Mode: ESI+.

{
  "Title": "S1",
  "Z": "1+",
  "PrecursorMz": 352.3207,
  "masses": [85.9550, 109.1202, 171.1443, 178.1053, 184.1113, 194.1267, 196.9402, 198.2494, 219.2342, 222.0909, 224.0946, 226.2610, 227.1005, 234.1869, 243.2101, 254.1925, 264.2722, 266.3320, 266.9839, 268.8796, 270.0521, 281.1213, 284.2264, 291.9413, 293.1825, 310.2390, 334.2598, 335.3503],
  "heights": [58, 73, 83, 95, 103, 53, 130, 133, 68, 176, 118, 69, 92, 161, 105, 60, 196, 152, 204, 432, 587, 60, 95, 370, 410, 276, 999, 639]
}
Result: Tentative composition C20H43NNaO2+. Another ion of the same compound would help confirm this. Some main peaks are unassigned, so the spectrum may be mixed. Observed at 1957 s.

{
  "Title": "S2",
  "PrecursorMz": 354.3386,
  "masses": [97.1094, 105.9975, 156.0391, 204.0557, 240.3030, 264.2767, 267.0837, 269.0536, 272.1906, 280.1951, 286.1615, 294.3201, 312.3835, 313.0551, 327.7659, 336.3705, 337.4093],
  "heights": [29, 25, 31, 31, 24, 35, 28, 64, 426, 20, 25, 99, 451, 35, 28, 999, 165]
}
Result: Tentative composition C22H44NO2+. Some main peaks are unassigned, so the spectrum may be mixed. Observed at 1959 s.

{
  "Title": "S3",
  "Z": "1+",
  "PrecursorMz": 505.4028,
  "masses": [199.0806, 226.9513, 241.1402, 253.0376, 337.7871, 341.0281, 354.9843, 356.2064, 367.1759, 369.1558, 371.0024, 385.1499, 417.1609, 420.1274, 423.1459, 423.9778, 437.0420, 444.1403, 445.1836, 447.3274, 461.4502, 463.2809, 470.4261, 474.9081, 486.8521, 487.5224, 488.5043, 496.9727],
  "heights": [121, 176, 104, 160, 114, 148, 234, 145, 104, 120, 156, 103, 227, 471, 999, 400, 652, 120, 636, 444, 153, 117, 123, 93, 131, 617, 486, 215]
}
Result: Tentative composition C30H53N2O4+. This scan alone may not settle the call. Some main peaks are unassigned, so the spectrum may be mixed. Observed at 1962 s.

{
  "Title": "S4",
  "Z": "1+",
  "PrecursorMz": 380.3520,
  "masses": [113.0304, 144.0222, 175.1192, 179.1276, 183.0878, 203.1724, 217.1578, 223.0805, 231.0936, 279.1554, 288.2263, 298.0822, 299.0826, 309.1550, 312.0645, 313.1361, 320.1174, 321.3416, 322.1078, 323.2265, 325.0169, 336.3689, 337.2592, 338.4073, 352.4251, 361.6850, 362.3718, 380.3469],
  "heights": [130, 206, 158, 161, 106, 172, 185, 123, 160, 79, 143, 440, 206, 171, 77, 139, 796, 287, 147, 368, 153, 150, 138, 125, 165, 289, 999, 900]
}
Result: Tentative composition C22H47NNaO2+. Another ion of the same compound would help confirm this. Observed at 1963 s.

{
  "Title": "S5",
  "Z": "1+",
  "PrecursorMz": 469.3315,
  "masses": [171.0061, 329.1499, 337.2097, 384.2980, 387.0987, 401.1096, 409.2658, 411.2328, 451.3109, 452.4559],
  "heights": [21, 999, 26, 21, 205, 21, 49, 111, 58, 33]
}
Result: Tentative composition C28H46NaO4+. This scan alone may not settle the call. Some main peaks are unassigned, so the spectrum may be mixed. Observed at 1966 s.

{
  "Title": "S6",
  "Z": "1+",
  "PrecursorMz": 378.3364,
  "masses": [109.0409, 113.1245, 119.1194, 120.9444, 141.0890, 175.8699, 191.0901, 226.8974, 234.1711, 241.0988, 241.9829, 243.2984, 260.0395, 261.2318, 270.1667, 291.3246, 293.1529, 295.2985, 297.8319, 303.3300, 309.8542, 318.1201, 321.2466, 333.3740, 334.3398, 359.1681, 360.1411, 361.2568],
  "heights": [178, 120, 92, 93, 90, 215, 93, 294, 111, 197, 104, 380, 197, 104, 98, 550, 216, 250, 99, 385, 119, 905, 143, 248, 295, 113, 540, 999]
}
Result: Tentative composition C22H45NNaO2+. Another ion of the same compound would help confirm this. Some main peaks are unassigned, so the spectrum may be mixed. Observed at 1968 s.

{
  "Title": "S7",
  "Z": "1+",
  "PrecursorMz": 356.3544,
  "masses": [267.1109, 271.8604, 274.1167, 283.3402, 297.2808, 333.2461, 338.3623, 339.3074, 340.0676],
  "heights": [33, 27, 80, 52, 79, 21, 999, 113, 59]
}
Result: Ion formula C22H46NO2+; adduct and structure open. Some main peaks are unassigned, so the spectrum may be mixed. Observed at 1980 s.

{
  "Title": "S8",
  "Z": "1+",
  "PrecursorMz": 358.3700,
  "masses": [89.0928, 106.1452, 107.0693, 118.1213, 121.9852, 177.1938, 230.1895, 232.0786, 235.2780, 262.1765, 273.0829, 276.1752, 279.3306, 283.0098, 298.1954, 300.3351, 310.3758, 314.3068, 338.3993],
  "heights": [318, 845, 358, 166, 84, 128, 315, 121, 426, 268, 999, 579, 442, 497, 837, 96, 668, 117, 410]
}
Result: Tentative composition C22H48NO2+. Observed at 1980 s.

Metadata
Species: Homo sapiens
Mass spectrometer: LTQ Orbitrap Velos
Strain: HEK293T
Material: cells
Time: 48 h
Treatment: viral protein orf7a plasmid
Project: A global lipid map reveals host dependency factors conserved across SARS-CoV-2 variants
